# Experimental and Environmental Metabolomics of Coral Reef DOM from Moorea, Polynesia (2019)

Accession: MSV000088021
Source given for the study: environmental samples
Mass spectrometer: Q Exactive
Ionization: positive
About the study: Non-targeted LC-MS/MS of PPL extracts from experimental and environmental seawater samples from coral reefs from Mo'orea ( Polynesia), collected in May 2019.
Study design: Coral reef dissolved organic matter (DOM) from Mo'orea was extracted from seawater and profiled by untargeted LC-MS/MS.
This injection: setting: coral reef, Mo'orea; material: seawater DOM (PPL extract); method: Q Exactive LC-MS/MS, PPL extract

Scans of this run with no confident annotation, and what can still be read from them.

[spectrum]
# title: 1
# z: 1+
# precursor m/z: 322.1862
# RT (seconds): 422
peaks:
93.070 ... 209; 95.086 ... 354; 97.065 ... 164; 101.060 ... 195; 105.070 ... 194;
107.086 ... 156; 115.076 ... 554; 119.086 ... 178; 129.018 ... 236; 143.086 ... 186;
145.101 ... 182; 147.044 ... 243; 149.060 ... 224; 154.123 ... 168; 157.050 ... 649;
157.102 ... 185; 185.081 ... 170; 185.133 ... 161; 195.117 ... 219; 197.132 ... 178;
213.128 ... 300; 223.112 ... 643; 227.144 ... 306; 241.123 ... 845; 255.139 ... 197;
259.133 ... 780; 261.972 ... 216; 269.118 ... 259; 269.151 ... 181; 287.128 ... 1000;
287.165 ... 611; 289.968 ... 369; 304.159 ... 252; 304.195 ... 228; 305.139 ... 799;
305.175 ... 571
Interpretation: Ion formula C14H28NO7+; adduct and structure open. A better scan would help confirm this. Some main peaks are unassigned, so the spectrum may be mixed.

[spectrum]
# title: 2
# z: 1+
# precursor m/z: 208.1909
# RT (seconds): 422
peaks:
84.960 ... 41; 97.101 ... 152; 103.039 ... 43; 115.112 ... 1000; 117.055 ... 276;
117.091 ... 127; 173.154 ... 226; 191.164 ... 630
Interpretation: C10H26NO3+; most likely C10H22O3 as [M+NH4]+. No structure assigned. Likely class: Organooxygen compounds. (p = 0.78).
Possible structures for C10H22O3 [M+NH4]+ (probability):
1-(1-butoxypropan-2-yloxy)propan-2-ol, CCCCOCC(C)OCC(C)O (16%)
none of these (84%)
Peak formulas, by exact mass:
97.101 C7H13+
115.112 C7H15O+
173.154 C10H21O2+
191.164 C10H23O3+

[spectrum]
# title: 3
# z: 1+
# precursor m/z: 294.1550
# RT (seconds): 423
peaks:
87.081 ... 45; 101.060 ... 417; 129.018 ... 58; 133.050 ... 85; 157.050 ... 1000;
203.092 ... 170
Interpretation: Likely Triethyl citrate, CCOC(=O)CC(O)(CC(=O)OCC)C(=O)OCC (C12H20O7, [M+NH4]+). Likely class: Carboxylic acids and derivatives. (p = 0.85).
Possible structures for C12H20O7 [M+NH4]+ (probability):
Triethyl citrate, CCOC(=O)CC(O)(CC(=O)OCC)C(=O)OCC (85%)
none of these (15%)
Peak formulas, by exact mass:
87.081 C5H11O+
101.060 C5H9O2+
129.018 C5H5O4+
133.050 C5H9O4+
157.050 C7H9O4+
203.092 C9H15O5+

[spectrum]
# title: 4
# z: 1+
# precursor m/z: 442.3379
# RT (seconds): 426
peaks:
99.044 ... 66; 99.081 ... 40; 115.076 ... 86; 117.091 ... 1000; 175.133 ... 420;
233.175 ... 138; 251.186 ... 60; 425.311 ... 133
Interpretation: Likely PPG (7), CC(O)COC(C)COC(C)COC(C)COC(C)COC(C)COC(C)CO (C21H44O8, [M+NH4]+). Likely class: Organooxygen compounds. (p = 0.74).
Possible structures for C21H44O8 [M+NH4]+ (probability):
PPG (7), CC(O)COC(C)COC(C)COC(C)COC(C)COC(C)COC(C)CO (74%)
CC(O)COCC(C)OCC(C)OCC(C)OCC(C)OCC(C)OCC(C)O (4%)
none of these (22%)
Peak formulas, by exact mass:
99.044 C5H7O2+
99.081 C6H11O+
115.076 C6H11O2+
117.091 C6H13O2+
175.133 C9H19O3+
233.175 C12H25O4+
251.186 C12H27O5+
425.311 C21H45O8+

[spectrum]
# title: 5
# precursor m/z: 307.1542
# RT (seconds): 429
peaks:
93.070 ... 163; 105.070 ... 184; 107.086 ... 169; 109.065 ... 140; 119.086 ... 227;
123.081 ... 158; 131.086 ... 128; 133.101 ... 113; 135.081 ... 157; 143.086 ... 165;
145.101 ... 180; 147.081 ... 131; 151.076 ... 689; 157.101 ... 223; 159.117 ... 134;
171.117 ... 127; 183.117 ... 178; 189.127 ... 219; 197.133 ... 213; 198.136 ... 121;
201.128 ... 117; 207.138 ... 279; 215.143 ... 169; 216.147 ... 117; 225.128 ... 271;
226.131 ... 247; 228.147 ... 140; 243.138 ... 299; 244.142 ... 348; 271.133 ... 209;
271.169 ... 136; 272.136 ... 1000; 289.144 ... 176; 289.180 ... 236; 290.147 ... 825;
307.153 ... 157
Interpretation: C17H23O5+; most likely C17H22O5 as [M+H]+. No structure assigned. (p = 0.78).
Possible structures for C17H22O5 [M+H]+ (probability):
Tenulin, CC1CC2OC(=O)C3(C)C2C(OC3(C)O)C2(C)C(=O)C=CC12 (7%)
CC12C(=O)OC3CC4C(=O)CCCC4C4(CCC1(O)OC4)C32 (3%)
none of these (90%)
Peak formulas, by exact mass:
93.070 C7H9+
105.070 C8H9+
107.086 C8H11+
109.065 C7H9O+
119.086 C9H11+
123.081 C8H11O+
131.086 C10H11+
133.101 C10H13+
135.081 C9H11O+
143.086 C11H11+
145.101 C11H13+
147.081 C10H11O+
151.076 C9H11O2+
157.101 C12H13+
159.117 C12H15+
171.117 C13H15+
183.117 C14H15+
189.127 C13H17O+
197.133 C15H17+
201.128 C14H17O+
207.138 C13H19O2+
215.143 C15H19O+
225.128 C16H17O+
243.138 C16H19O2+
271.133 C17H19O3+
289.144 C17H21O4+
307.153 C17H23O5+ precursor

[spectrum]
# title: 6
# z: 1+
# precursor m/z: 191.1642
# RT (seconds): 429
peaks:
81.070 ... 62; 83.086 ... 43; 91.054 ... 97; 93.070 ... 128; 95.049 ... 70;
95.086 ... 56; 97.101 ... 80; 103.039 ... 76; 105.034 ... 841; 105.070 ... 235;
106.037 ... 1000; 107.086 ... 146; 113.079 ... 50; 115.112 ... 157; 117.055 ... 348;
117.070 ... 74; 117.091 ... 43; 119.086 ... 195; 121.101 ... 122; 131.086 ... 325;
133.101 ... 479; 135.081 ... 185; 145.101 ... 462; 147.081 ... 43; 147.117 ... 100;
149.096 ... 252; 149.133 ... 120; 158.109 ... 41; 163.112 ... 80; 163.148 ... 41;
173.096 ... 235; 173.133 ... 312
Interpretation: Ion formula probably C10H23O3+. A better scan would help confirm this.

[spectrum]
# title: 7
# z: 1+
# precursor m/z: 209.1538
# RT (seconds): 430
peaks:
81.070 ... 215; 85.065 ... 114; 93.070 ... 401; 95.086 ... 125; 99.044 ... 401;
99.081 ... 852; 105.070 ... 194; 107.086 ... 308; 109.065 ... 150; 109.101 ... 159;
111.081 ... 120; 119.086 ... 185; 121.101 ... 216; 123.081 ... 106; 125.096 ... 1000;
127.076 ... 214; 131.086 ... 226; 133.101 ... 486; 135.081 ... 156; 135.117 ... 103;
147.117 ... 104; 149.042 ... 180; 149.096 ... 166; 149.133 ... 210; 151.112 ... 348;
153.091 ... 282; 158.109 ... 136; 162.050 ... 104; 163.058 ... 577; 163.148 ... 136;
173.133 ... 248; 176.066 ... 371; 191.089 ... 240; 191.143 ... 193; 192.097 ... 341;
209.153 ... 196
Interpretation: C13H21O2+; most likely C13H20O2 as [M+H]+. No structure assigned. (p = 0.79).
Peak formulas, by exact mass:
81.070 C6H9+
85.065 C5H9O+
93.070 C7H9+
95.086 C7H11+
99.044 C5H7O2+
99.081 C6H11O+
105.070 C8H9+
107.086 C8H11+
109.065 C7H9O+
109.101 C8H13+
111.081 C7H11O+
119.086 C9H11+
121.101 C9H13+
123.081 C8H11O+
125.096 C8H13O+
127.076 C7H11O2+
131.086 C10H11+
133.101 C10H13+
135.081 C9H11O+
135.117 C10H15+
147.117 C11H15+
149.096 C10H13O+
149.133 C11H17+
151.112 C10H15O+
153.091 C9H13O2+
158.109 C12H14+•
163.148 C12H19+
173.133 C13H17+
191.143 C13H19O+
209.153 C13H21O2+ precursor

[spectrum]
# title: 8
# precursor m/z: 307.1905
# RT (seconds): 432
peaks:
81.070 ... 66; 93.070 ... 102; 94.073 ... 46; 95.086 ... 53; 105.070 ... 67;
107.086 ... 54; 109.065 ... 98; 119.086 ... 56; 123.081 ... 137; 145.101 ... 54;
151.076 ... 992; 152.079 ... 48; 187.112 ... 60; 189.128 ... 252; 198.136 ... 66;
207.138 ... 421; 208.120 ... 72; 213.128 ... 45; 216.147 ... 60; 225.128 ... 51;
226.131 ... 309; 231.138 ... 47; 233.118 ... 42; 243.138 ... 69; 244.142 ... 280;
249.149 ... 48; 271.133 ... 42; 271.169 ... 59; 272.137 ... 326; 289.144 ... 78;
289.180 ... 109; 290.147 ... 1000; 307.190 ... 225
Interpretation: Ion formula C18H27O4+; adduct and structure open. A better scan would help confirm this. (p = 0.98).
Peak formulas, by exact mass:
81.070 C6H9+
93.070 C7H9+
95.086 C7H11+
105.070 C8H9+
107.086 C8H11+
109.065 C7H9O+
119.086 C9H11+
123.081 C8H11O+
145.101 C11H13+
151.076 C9H11O2+
187.112 C13H15O+
189.128 C13H17O+
207.138 C13H19O2+
213.128 C15H17O+
225.128 C16H17O+
231.138 C15H19O2+
233.118 C14H17O3+
243.138 C16H19O2+
249.149 C15H21O3+
271.169 C18H23O2+
289.180 C18H25O3+
307.190 C18H27O4+ precursor

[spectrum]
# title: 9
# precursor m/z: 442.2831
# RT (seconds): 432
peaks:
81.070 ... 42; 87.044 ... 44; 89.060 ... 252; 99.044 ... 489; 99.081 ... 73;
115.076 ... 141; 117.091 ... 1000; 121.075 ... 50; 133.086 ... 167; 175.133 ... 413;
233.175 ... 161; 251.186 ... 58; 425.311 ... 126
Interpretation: By mass alone: 133.086 C6H13O3+, 117.091 C6H13O2+, 115.076 C6H11O2+, 99.081 C6H11O+, 99.044 C5H7O2+, 89.060 C4H9O2+. Commonly read as 133.086 (polyethylene glycol unit), 89.060 (polyethylene glycol unit), though other structures fit. Ranked ion formulas (unconfirmed): C20H44NO7S+, score 0.10.

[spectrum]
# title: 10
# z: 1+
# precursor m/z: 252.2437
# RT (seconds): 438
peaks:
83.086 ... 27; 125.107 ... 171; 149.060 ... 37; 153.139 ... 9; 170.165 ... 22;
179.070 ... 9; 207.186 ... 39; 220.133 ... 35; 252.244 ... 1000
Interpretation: C15H30N3+; most likely C15H29N3 as [M+H]+. No structure assigned. (p = 0.81).
Possible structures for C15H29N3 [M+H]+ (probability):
2,3-dicyclohexyl-1,1-dimethylguanidine, CN(C)C(=NC1CCCCC1)NC1CCCCC1 (46%)
none of these (54%)
Peak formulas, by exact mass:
83.086 C6H11+
125.107 C7H13N2+
153.139 C9H17N2+
170.165 C9H20N3+
207.186 C13H23N2+
252.244 C15H30N3+ precursor

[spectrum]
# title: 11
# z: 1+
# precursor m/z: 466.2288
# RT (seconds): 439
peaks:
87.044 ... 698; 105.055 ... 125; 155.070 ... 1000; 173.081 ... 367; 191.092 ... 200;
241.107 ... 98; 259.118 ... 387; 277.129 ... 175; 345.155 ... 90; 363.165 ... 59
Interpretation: Likely CC(O)CC(=O)OC(C)CC(=O)OC(C)CC(=O)OC(C)CC(=O)OC(C)CC(=O)O (C20H32O11, [M+NH4]+). Likely class: Carboxylic acids and derivatives. (p = 0.74).
Possible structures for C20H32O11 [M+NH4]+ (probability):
CC(O)CC(=O)OC(C)CC(=O)OC(C)CC(=O)OC(C)CC(=O)OC(C)CC(=O)O (74%)
none of these (26%)
Peak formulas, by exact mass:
87.044 C4H7O2+
105.055 C4H9O3+
155.070 C8H11O3+
173.081 C8H13O4+
191.092 C8H15O5+
241.107 C12H17O5+
259.118 C12H19O6+
277.129 C12H21O7+
345.155 C16H25O8+
363.165 C16H27O9+

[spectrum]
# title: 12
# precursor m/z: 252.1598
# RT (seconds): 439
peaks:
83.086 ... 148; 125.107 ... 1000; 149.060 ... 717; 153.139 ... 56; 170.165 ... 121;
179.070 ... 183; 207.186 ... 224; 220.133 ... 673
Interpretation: Ion formula C14H22NO3+; adduct and structure open. A better scan would help confirm this. (p = 0.96).
Peak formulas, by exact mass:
83.086 C6H11+
149.060 C9H9O2+
179.070 C10H11O3+
220.133 C13H18NO2+

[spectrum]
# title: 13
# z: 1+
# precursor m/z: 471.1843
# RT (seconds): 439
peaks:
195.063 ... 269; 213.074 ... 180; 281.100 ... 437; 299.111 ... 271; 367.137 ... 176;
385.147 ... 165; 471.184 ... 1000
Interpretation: Likely CC(O)CC(=O)OC(C)CC(=O)OC(C)CC(=O)OC(C)CC(=O)OC(C)CC(=O)O (C20H32O11, [M+Na]+). Likely class: Carboxylic acids and derivatives. (p = 0.77).
Possible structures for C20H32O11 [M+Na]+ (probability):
CC(O)CC(=O)OC(C)CC(=O)OC(C)CC(=O)OC(C)CC(=O)OC(C)CC(=O)O (77%)
none of these (23%)
Peak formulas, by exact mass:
195.063 C8H12NaO4+
213.074 C8H14NaO5+
281.100 C12H18NaO6+
299.111 C12H20NaO7+
367.137 C16H24NaO8+
385.147 C16H26NaO9+
471.184 C20H32NaO11+ precursor

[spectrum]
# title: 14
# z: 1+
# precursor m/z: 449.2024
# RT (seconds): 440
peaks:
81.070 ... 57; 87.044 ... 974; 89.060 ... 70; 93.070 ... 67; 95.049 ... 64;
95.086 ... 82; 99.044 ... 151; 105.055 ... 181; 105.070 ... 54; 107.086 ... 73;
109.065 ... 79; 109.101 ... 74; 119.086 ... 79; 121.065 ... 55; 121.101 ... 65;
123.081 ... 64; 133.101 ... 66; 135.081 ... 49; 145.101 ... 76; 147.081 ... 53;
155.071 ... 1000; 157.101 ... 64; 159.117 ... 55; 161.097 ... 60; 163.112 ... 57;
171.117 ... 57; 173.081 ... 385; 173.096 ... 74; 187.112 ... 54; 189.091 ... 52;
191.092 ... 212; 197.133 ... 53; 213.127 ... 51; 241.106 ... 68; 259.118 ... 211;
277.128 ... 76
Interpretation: [M+H]+ of C20H32O11; a weak lead is CC(O)CC(=O)OC(C)CC(=O)OC(C)CC(=O)OC(C)CC(=O)OC(C)CC(=O)O or something close to it. Likely class: Carboxylic acids and derivatives. (p = 0.51).
Possible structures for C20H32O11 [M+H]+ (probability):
CC(O)CC(=O)OC(C)CC(=O)OC(C)CC(=O)OC(C)CC(=O)OC(C)CC(=O)O (31%)
none of these (69%)
Peak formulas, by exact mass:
81.070 C6H9+
87.044 C4H7O2+
89.060 C4H9O2+
93.070 C7H9+
95.049 C6H7O+
95.086 C7H11+
99.044 C5H7O2+
105.055 C4H9O3+
105.070 C8H9+
107.086 C8H11+
109.065 C7H9O+
109.101 C8H13+
119.086 C9H11+
121.065 C8H9O+
121.101 C9H13+
123.081 C8H11O+
133.101 C10H13+
135.081 C9H11O+
145.101 C11H13+
147.081 C10H11O+
155.071 C8H11O3+
157.101 C12H13+
159.117 C12H15+
161.097 C11H13O+
163.112 C11H15O+
171.117 C13H15+
173.081 C8H13O4+
173.096 C12H13O+
187.112 C13H15O+
189.091 C12H13O2+
191.092 C8H15O5+
197.133 C15H17+
213.127 C15H17O+
259.118 C12H19O6+
277.128 C12H21O7+

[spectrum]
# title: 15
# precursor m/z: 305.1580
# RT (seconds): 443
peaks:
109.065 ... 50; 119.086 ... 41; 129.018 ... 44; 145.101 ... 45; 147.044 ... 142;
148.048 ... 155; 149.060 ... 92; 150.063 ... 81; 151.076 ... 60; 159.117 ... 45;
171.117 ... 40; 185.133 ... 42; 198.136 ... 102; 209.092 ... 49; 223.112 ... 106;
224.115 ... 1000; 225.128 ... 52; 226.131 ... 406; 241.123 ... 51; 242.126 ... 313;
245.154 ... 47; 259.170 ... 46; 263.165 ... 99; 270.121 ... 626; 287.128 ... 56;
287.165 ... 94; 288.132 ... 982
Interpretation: Ion formula C17H22NO4+; adduct and structure open. What was isolated is the M+1 isotope of that ion.

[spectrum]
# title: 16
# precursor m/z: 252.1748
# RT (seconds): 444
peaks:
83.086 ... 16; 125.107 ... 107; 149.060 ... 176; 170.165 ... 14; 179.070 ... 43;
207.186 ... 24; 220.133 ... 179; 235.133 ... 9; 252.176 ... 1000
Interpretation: Unknown.
